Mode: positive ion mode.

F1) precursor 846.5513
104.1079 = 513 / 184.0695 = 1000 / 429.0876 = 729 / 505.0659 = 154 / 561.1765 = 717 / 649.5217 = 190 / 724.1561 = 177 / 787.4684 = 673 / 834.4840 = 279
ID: Precursor loses C3H9N to 787.4684. By mass alone: 104.1079 C5H14NO+. RT = 378 s

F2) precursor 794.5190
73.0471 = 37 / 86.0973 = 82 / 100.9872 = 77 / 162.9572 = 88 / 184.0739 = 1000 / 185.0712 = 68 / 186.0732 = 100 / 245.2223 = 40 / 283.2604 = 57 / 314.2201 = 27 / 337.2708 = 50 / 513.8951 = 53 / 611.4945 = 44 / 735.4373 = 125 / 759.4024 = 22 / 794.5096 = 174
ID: Precursor loses C3H9N to 735.4373. By mass alone: 86.0973 C5H12N+. RT = 364 s

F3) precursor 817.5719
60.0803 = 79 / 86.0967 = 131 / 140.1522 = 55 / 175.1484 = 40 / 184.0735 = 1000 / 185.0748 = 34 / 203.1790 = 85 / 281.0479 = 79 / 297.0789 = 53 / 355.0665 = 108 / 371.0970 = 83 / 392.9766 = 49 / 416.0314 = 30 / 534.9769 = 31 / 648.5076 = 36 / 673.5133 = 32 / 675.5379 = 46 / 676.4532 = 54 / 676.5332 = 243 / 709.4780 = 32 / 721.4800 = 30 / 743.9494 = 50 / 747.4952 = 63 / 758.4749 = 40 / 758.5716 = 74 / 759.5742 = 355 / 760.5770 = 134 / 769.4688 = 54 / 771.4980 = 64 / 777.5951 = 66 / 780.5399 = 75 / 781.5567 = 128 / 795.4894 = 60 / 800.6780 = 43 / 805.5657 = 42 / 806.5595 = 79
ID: By mass alone: 86.0967 C5H12N+, 60.0803 C3H10N+. RT = 381 s

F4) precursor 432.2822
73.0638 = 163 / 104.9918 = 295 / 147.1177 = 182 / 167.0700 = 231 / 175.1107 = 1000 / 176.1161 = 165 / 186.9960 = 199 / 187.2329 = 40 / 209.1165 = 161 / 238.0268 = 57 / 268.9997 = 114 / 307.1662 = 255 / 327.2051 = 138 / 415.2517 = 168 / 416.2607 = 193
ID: Precursor loses NH3 to 415.2517. By mass alone: 147.1177 C11H15+. RT = 354 s

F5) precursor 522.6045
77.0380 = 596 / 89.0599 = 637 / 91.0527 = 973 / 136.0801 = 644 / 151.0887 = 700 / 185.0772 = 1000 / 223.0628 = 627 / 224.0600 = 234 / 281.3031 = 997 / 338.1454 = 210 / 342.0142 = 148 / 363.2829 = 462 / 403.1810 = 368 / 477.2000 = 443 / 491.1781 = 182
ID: By mass alone: 89.0599 C4H9O2+, 77.0380 C6H5+. RT = 205 s

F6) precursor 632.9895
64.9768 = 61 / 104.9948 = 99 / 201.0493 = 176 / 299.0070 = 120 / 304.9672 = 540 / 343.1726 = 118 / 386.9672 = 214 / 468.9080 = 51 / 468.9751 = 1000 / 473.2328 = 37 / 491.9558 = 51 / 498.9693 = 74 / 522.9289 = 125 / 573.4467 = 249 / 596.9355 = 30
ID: Likely inorganic or metal-containing ion. This scan alone may not settle the call. RT = 46 s

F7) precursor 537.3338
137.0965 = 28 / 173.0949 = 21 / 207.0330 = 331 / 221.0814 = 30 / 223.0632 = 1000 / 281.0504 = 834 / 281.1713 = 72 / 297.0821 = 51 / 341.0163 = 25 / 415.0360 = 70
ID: Likely siloxane background ion. RT = 300 s

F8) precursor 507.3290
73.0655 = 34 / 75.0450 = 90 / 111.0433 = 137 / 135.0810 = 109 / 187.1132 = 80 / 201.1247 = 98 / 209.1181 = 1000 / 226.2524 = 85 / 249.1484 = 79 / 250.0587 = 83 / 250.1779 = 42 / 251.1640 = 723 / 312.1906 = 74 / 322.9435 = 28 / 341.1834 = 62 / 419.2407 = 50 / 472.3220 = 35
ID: By mass alone: 135.0810 C9H11O+, 75.0450 C3H7O2+. RT = 168 s

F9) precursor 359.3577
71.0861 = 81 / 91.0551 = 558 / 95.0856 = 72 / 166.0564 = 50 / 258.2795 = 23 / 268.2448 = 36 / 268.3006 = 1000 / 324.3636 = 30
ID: By mass alone: 95.0856 C7H11+, 91.0551 C7H7+, 71.0861 C5H11+. RT = 326 s

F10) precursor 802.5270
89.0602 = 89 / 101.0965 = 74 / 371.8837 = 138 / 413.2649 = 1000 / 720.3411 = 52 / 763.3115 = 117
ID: By mass alone: 101.0965 C6H13O+, 89.0602 C4H9O2+. RT = 292 s

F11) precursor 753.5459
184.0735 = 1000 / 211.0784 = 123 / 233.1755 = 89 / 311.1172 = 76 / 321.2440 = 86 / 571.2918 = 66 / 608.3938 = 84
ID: A weak lead: PS 32:0, C38H74NO10P, [M+NH4]+. RT = 350 s.
Peak assignments: 608.3938 = C30H59NO9P+ (C8H19NO lost); 233.1755 = C12H25O4+; 184.0735 = C5H15NO4P+

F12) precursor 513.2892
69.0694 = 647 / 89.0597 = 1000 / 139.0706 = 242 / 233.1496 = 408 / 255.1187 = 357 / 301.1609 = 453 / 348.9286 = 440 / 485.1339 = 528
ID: By mass alone: 89.0597 C4H9O2+, 69.0694 C5H9+. RT = 198 s

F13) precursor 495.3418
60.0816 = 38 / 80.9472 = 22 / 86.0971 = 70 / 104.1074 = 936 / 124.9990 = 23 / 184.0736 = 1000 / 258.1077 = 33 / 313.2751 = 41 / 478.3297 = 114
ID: By mass alone: 104.1074 C5H14NO+, 86.0971 C5H12N+. RT = 218 s

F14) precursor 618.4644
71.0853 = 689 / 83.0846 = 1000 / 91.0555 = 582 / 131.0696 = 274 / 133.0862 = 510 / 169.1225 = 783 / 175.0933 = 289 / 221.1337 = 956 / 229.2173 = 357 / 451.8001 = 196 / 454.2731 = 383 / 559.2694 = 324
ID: By mass alone: 169.1225 C10H17O2+, 133.0862 C6H13O3+, 83.0846 C6H11+, 71.0853 C5H11+. RT = 213 s

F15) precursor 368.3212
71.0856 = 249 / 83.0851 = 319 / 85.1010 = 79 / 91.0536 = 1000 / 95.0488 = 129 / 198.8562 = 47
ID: Best ion formula, uncertain: C22H42NO3+. This scan alone may not settle the call. RT = 278 s.
Peak assignments: 95.0488 = C6H7O+; 91.0536 = C7H7+; 85.1010 = C6H13+; 83.0851 = C6H11+; 71.0856 = C5H11+

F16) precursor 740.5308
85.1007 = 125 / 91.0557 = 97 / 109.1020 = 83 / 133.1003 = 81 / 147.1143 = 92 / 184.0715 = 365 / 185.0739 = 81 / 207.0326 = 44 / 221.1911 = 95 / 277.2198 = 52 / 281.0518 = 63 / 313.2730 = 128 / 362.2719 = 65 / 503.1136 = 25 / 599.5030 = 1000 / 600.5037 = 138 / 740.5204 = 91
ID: Precursor loses C2H8NO4P to 599.5030. By mass alone: 109.1020 C8H13+, 85.1007 C6H13+. RT = 377 s

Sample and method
Acquired on: 6560 Q-TOF LC/MS
Study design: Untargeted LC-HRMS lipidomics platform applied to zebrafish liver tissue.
Run type: pooled QC
Title: Lipidomics of zebrafish liver tissues
MassIVE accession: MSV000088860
